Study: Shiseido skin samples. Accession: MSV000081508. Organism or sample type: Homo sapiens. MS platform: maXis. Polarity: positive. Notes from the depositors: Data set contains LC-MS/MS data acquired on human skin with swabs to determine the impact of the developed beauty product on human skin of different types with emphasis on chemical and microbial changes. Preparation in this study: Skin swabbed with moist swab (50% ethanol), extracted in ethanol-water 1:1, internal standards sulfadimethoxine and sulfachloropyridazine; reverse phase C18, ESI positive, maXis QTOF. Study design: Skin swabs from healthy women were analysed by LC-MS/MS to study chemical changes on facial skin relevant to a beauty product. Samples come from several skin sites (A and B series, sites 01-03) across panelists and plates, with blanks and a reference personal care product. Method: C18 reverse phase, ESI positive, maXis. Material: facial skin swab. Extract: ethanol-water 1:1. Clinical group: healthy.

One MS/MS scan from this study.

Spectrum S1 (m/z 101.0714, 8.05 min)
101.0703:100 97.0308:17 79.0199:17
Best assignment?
Ion formula probably C4H9N2O+.
